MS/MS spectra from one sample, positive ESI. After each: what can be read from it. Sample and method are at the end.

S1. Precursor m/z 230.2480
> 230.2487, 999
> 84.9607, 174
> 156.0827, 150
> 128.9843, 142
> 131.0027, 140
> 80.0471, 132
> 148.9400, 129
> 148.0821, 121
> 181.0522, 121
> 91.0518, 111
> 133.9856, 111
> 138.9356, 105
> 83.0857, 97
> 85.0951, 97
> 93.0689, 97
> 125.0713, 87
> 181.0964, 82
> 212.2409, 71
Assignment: Tentative composition C14H32NO+. Much of the strong signal is not assigned to this ion. Retention time: 265 s.

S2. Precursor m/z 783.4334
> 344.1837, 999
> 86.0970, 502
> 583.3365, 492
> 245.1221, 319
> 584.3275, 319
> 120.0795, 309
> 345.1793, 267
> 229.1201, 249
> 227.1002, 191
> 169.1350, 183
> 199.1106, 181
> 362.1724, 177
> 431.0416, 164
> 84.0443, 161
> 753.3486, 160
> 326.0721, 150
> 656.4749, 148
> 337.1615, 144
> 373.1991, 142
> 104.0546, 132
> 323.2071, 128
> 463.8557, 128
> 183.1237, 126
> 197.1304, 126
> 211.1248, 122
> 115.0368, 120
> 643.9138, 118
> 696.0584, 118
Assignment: Low-mass fragments fit 86.0970 C5H12N+, 84.0443 C4H6NO+. Often a marker: 86.0970 (leucine or isoleucine immonium), 84.0443 (glutamate or glutamine fragment); isomers are possible. Retention time: 217 s.

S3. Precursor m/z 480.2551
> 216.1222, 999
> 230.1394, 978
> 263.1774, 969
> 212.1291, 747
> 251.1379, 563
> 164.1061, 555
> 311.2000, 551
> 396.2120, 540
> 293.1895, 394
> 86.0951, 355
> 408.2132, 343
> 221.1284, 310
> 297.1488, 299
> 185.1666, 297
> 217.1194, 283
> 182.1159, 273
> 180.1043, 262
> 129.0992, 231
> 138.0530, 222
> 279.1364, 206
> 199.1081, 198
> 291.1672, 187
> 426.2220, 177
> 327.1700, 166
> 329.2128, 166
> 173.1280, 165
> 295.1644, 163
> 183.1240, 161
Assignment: Mass differences fit 3 H2O to 426.2220. Retention time: 81 s.

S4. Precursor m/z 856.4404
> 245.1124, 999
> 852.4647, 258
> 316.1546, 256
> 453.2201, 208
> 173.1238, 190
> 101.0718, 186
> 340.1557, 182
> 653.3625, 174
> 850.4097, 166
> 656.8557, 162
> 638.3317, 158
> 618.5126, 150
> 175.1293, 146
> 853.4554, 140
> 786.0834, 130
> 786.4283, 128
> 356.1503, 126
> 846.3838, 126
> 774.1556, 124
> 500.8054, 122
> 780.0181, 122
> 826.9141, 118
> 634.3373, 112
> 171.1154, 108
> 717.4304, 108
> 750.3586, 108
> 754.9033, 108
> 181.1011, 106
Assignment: Mass differences fit C8H13NO5 to 653.3625. Low-mass fragments fit 101.0718 C4H9N2O+. Retention time: 214 s.

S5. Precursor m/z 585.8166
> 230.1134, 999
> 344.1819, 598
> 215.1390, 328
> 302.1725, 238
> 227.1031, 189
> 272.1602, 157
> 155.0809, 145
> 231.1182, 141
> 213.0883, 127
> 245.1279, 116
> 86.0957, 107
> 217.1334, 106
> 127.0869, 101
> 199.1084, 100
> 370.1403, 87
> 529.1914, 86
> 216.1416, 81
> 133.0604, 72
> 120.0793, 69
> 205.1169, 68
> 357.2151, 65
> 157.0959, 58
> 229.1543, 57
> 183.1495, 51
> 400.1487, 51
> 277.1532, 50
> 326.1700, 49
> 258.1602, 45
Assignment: Low-mass fragments fit 127.0869 C6H11N2O+, 86.0957 C5H12N+. Retention time: 160 s.

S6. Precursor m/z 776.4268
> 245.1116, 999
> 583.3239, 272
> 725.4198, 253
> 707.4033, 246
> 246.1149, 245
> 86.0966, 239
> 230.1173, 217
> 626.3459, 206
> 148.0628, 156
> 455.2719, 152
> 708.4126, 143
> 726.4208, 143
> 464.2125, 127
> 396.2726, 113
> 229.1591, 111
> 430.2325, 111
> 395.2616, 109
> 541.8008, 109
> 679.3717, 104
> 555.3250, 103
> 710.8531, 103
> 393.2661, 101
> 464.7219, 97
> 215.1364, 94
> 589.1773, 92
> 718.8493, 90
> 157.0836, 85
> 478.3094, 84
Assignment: Low-mass fragments fit 86.0966 C5H12N+. Often a marker: 86.0966 (leucine or isoleucine immonium); isomers are possible. Retention time: 189 s.

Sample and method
Source: Cutibacterium acnes
Instrument: maXis
Method: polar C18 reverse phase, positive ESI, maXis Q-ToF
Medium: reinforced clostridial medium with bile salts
Extract: methanol
Material: bacterial culture
Time: 72 h anaerobic incubation
Strain: Propionibacterium acnes HL053PA1
Study: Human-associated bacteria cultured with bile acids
